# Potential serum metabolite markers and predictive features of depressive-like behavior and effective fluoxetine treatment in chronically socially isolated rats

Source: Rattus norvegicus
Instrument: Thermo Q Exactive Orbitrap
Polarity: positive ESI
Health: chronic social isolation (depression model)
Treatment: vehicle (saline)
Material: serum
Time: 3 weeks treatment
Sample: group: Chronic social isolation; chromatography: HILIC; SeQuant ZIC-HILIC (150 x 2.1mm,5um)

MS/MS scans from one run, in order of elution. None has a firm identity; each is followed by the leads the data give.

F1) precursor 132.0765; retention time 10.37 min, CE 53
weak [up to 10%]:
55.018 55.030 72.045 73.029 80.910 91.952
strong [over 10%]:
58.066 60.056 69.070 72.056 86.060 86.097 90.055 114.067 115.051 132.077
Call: Likely 3-Guanidinopropionic acid, NC(N)=NCCC(=O)O (C4H9N3O2, [M+H]+). The spectrum may be mixed.

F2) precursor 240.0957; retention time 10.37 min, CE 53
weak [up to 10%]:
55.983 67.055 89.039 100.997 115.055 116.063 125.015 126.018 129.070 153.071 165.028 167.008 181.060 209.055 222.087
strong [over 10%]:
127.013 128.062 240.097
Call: Ion formula C13H17ClNO+; adduct and structure open. What was isolated is the M+2 isotope of that ion.

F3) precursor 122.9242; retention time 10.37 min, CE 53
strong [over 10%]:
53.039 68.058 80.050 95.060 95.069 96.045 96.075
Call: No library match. No confident formula.

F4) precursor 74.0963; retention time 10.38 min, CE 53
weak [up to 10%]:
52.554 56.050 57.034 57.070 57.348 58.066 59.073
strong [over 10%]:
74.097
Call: Ion formula C4H12N+; adduct and structure open. Likely class: Organonitrogen compounds.
Peak assignments: 57.070 C4H9+; 58.066 C3H8N+; 74.097 precursor
Possible structures (probability): Tetramethylammonium, C[N+](C)(C)C as [M]+ 0.30; N,N-Dimethylethylamine, CCN(C)C as [M+H]+ 0.09; something else 0.61

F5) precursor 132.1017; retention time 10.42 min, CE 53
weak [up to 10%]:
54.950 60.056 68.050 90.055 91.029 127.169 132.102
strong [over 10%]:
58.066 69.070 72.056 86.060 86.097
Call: Tentatively Leucine, CC(C)CC(N)C(=O)O or a related isomer (C6H13NO2, [M+H]+). Likely class: Carboxylic acids and derivatives.
Peak assignments: 58.066 C3H8N+; 68.050 C4H6N+; 69.070 C5H9+; 86.060 C4H8NO+; 86.097 C5H12N+; 90.055 C3H8NO2+; 132.102 precursor
Possible structures for C6H13NO2 [M+H]+ (probability): Leucine, CC(C)CC(N)C(=O)O 0.68; Isoleucine, CCC(C)C(N)C(=O)O 0.05; something else 0.27

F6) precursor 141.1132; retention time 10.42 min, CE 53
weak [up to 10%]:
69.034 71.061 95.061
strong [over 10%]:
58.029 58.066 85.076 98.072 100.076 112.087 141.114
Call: Ion formula C6H13N4+; adduct and structure open. Likely class: Diazinanes.
Peak assignments: 58.066 C3H8N+; 71.061 C3H7N2+; 85.076 C4H9N2+; 95.061 C5H7N2+; 98.072 C4H8N3+; 112.087 C5H10N3+; 141.114 precursor

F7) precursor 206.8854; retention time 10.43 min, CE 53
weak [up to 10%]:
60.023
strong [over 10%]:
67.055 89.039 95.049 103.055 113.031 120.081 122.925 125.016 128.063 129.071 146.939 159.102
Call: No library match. No confident formula.

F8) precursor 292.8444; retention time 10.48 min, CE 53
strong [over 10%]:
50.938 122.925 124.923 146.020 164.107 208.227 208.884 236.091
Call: Likely inorganic or metal-containing ion. This scan alone may not settle the call.

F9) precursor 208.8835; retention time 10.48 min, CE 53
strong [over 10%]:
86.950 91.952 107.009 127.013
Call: Likely inorganic or metal-containing ion. This scan alone may not settle the call.

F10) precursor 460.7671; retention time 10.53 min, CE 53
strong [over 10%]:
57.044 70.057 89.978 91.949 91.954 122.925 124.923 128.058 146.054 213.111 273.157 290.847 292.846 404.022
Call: Likely inorganic or metal-containing ion.

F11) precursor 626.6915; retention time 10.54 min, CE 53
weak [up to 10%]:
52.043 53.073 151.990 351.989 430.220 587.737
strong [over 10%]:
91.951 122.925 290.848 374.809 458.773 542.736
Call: Likely inorganic or metal-containing ion.

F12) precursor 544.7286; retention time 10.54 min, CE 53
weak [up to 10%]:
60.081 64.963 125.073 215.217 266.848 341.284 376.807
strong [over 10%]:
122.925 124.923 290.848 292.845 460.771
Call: Likely inorganic or metal-containing ion.

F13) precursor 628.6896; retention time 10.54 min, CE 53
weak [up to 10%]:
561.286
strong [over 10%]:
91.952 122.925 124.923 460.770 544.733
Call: Likely inorganic or metal-containing ion.

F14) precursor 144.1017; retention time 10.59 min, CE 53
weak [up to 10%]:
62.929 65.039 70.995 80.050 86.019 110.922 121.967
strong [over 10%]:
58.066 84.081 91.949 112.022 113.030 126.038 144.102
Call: Ion formula C7H14NO2+; adduct and structure open. The spectrum may be mixed.

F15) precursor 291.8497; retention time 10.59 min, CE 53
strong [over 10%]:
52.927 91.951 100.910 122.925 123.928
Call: Likely inorganic or metal-containing ion.

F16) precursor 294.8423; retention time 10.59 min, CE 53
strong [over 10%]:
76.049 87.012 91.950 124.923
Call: Likely inorganic or metal-containing ion.

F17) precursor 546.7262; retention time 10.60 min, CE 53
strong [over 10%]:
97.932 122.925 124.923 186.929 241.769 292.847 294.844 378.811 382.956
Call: Likely inorganic or metal-containing ion.

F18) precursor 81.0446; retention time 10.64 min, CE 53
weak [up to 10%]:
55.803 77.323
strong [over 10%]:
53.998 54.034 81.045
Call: Likely formula C4H4N2 ([M+H]+, ion C4H5N2+).
Peak assignments: 54.034 C3H4N+; 81.045 precursor
Possible structures for C4H4N2 [M+H]+ (probability): Pyrimidine, c1cncnc1 0.15; Pyridazine, c1ccnnc1 0.07; Pyrazine, c1cnccn1 0.07; something else 0.71

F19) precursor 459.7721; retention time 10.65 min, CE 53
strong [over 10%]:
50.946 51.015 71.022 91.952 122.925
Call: Likely inorganic or metal-containing ion.
